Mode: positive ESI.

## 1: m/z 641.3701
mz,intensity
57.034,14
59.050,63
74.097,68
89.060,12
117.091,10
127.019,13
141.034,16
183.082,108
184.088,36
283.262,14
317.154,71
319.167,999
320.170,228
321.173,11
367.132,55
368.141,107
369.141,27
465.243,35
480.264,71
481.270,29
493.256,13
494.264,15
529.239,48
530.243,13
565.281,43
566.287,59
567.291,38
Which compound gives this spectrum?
Low-mass fragments fit 74.097 C4H12N+, 59.050 C3H7O+. Eluted at 1160 s.

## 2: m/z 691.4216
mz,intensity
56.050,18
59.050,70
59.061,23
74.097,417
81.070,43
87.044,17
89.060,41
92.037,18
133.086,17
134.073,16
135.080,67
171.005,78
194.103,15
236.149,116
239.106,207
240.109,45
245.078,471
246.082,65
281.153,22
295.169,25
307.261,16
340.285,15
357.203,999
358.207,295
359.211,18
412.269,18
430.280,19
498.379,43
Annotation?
Low-mass fragments fit 74.097 C4H12N+, 59.050 C3H7O+. Eluted at 1160 s.

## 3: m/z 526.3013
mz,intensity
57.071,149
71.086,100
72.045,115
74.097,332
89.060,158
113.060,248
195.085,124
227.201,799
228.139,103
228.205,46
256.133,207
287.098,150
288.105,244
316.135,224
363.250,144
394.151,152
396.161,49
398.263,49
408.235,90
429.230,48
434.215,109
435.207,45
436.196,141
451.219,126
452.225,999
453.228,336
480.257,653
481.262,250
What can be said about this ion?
Low-mass fragments fit 113.060 C6H9O2+, 89.060 C4H9O2+, 74.097 C4H12N+, 72.045 C3H6NO+, 57.071 C4H9+. Eluted at 1156 s.

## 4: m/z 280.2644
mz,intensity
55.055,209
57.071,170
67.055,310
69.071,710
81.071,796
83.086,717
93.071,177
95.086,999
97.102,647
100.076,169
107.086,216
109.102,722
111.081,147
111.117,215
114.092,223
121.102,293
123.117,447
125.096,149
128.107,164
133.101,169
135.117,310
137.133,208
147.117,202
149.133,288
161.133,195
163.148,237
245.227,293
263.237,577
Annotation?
A weak lead: FA 18:2 amide, C18H33NO, [M+H]+. Estimated probability 0.55. Eluted at 1155 s.

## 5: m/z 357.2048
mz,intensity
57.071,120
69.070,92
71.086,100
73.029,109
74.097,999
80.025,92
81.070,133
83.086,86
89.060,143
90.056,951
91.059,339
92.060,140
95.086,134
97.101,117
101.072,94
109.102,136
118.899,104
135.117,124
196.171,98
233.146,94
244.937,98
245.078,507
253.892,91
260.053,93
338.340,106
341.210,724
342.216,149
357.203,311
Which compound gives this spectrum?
Ion formula probably C22H29O4+. The call may need more than this one scan. Some main peaks are unassigned, so the spectrum may be mixed. Eluted at 1156 s.

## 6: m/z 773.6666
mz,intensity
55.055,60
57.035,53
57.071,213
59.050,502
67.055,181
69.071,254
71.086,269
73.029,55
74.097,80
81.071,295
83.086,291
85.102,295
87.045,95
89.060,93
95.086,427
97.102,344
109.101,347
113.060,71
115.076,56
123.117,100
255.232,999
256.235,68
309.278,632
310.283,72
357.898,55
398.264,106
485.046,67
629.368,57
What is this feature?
Low-mass fragments fit 109.101 C8H13+, 97.102 C7H13+, 95.086 C7H11+, 81.071 C6H9+, 59.050 C3H7O+. Eluted at 1153 s.

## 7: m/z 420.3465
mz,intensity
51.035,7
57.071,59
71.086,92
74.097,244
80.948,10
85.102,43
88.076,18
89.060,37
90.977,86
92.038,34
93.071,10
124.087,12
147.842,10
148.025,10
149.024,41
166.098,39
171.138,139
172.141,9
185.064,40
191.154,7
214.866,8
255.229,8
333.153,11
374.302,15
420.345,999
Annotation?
Low-mass fragments fit 85.102 C6H13+, 74.097 C4H12N+, 71.086 C5H11+, 57.071 C4H9+. Formula candidates: C26H46NO3+ (score 0.67, explains 58%). Top candidate: [M+H]+ of C26H45NO3. Eluted at 1152 s.

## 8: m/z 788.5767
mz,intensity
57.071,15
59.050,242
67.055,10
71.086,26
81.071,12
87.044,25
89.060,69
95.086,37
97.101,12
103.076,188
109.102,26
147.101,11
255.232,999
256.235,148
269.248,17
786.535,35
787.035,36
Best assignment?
Likely formula C39H78O14 ([M+NH4]+, ion C39H82NO14+). Estimated probability 0.79. Eluted at 1160 s.
Candidates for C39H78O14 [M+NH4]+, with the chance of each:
CCCCCCCCCCCCCC(=O)OCCOCCOCCOCCOCCOCCOCCOCCOCCOCCOCCOCCOC (in silico): 19%
not listed: 81%

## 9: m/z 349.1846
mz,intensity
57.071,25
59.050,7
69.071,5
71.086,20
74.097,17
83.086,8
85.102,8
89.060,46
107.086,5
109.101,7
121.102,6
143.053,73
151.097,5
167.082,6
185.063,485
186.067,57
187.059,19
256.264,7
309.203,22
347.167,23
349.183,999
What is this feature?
Low-mass fragments fit 89.060 C4H9O2+, 57.071 C4H9+. Eluted at 1155 s.

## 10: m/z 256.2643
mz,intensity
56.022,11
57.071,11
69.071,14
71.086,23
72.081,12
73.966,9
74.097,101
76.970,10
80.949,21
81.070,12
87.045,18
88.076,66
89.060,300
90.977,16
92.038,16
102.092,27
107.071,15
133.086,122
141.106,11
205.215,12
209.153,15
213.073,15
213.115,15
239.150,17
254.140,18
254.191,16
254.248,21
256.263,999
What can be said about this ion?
The ion is C16H34NO+. Eluted at 1163 s.

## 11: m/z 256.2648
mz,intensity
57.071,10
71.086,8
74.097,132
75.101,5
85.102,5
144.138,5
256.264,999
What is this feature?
[M+H]+ of C16H33NO; a weak lead is N,N-Diethyldodecanamide, CCCCCCCCCCCC(=O)N(CC)CC or something close to it. Likely class: Fatty Acyls. Estimated probability 0.51. Eluted at 1154 s.
Candidates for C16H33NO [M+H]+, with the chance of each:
N,N-Diethyldodecanamide, CCCCCCCCCCCC(=O)N(CC)CC: 51%
not listed: 49%

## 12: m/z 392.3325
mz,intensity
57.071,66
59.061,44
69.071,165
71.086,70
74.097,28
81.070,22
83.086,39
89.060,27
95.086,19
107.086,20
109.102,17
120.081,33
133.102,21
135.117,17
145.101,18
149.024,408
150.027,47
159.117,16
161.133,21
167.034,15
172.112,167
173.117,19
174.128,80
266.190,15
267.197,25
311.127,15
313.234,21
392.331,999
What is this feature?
Low-mass fragments fit 174.128 C12H16N+, 172.112 C12H14N+, 71.086 C5H11+, 69.071 C5H9+, 57.071 C4H9+. Eluted at 1164 s.

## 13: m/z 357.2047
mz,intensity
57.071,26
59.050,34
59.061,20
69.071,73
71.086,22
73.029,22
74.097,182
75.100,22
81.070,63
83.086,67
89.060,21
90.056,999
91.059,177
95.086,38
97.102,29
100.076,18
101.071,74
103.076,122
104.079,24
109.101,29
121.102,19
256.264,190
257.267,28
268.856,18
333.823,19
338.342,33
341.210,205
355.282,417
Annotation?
Low-mass fragments fit 101.071 C4H9N2O+, 90.056 C3H8NO2+, 83.086 C6H11+, 74.097 C4H12N+, 69.071 C5H9+. Eluted at 1153 s.

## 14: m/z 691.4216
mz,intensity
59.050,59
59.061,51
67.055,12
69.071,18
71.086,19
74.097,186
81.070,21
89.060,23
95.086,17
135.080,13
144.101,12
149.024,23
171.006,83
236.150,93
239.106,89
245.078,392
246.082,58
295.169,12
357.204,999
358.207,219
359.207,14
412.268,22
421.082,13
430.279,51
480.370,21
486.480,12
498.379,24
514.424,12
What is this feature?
Low-mass fragments fit 74.097 C4H12N+, 59.061 C2H7N2+, 59.050 C3H7O+. Eluted at 1158 s.

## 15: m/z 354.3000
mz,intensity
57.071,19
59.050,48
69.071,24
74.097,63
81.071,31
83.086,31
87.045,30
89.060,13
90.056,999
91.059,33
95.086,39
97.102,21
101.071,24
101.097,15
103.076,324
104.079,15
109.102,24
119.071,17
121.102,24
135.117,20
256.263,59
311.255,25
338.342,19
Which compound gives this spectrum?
Likely formula C21H39NO3 ([M+H]+, ion C21H40NO3+). Likely class: Carboxylic acids and derivatives. Estimated probability 0.78. Eluted at 1151 s.

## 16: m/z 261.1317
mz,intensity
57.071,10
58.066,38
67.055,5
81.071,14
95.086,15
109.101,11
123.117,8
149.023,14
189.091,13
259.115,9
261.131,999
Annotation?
Low-mass fragments fit 109.101 C8H13+, 95.086 C7H11+, 81.071 C6H9+, 58.066 C3H8N+, 57.071 C4H9+. Eluted at 1160 s.

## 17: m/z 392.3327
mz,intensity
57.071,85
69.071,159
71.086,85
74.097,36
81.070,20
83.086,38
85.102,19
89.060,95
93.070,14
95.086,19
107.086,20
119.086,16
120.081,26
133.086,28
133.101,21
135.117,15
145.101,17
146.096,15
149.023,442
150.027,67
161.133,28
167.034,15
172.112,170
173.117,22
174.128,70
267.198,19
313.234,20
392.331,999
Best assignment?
Low-mass fragments fit 172.112 C12H14N+, 89.060 C4H9O2+, 71.086 C5H11+, 69.071 C5H9+, 57.071 C4H9+. Eluted at 1158 s.

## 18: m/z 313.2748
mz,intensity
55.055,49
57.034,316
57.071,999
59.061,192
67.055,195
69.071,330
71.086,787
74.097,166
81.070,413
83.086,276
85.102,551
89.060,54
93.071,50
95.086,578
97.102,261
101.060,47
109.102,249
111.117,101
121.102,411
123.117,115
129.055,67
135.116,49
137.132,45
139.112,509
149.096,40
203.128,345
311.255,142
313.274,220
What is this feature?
Likely the lipid MG 16:0 (C19H38O4, [M+H-H2O]+). Estimated probability 0.80. Eluted at 1151 s.

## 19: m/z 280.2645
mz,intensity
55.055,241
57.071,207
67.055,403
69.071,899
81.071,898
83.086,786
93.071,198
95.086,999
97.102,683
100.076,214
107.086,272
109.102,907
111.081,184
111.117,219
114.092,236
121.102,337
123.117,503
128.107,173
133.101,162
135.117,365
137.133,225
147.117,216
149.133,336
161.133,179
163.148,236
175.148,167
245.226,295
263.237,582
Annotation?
A weak lead: FA 18:2 amide, C18H33NO, [M+H]+. Estimated probability 0.55. Eluted at 1155 s.

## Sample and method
Organism: Theonella swinhoei
Mass spectrometer: Q Exactive
Strain: yellow chemotype
Project: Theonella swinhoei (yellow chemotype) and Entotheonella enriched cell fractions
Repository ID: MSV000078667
